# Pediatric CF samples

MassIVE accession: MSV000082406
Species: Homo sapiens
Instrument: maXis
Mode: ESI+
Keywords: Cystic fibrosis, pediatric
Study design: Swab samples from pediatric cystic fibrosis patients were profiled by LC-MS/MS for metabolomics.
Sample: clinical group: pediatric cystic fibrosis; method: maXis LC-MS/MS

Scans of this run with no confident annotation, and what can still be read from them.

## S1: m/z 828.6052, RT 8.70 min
big peaks (50-100%): 309.2779 [C20H37O2+]
mid-size peaks (15-50%): 310.2805
small peaks (0-15%): 133.0853 [C6H13O3+] 177.1132 221.1429 365.1361 515.2706 [C22H43O13+] 811.5720 [C42H83O14+ (NH3 lost)] 826.5950 828.5975
ID: [M+NH4]+ of C42H82O14; a weak lead is CCCCCCCCC=CCCCCCCCC(=O)OCCOCCOCCOCCOCCOCCOCCOCCOCCOCCOCCOCCO or something close to it. Estimated probability 0.51.
Ranked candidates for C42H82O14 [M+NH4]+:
51% CCCCCCCCC=CCCCCCCCC(=O)OCCOCCOCCOCCOCCOCCOCCOCCOCCOCCOCCOCCO
5% CCCCCCCCC=CCCCCCCCC(=O)C(O)COCCOCCOCCOCCOCCOCCOCCOCCOCCOCCOCCO
44% none of these

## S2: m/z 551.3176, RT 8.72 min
big peaks (50-100%): 551.3183 [C28H48NaO9+ precursor]
small peaks (0-15%): 338.0988 421.1836 [C20H30NaO8+] 449.2541 [C25H37O7+] 451.2631 [C23H40NaO7+] 477.2464 [C24H38NaO8+ (C4H10O lost)] 478.2505 495.2550 [C24H40NaO9+ (C4H8 lost)] 549.3020 549.3827
ID: Likely formula C28H48O9 ([M+Na]+, ion C28H48NaO9+). Another ion of the same compound would help confirm this. Estimated probability 0.82.

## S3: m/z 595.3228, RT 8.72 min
big peaks (50-100%): 180.9888
mid-size peaks (15-50%): 89.0611 99.0072 [C4H3O3+] 155.0700 [C8H11O3+] 162.9801 171.0074 199.0015 244.9925 262.9911 409.1235 [C21H22NaO7+]
ID: Ion formula probably C33H48NaO8+. Estimated probability 0.54.

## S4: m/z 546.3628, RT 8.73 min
big peaks (50-100%): 223.0598 [C11H11O5+] 251.0548 [C12H11O6+]
mid-size peaks (15-50%): 177.0550 [C10H9O3+] 179.0707 [C10H11O3+] 205.0487 [C11H9O4+] 207.0648 [C11H11O4+] 241.0691 [C11H13O6+] 252.0584 269.0623 279.1214 [C15H19O5+]
ID: Likely formula C28H48O9 ([M+NH4]+, ion C28H52NO9+). Estimated probability 0.86.

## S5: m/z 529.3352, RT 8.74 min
big peaks (50-100%): 223.0598 [C11H11O5+] 251.0538 [C12H11O6+]
mid-size peaks (15-50%): 177.0526 179.0686 195.0639 [C10H11O4+] 269.0663
small peaks (0-15%): 151.0753 [C9H11O2+] 207.0658 224.0618 241.0671
ID: Ion formula probably C28H49O9+. Another ion of the same compound would help confirm this. Estimated probability 0.86.

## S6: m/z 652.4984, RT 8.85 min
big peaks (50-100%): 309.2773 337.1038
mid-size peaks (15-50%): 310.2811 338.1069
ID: Composition C34H70NO10+; not identified further.

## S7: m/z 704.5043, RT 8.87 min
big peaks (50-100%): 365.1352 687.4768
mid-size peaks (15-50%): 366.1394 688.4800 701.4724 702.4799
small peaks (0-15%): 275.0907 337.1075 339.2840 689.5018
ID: Mass differences fit NH3 to 687.4768.

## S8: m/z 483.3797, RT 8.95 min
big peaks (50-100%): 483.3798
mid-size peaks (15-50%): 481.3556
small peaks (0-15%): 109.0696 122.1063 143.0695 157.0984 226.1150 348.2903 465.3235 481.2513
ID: Ion formula probably C30H52NaO3+. A better scan would help confirm this.
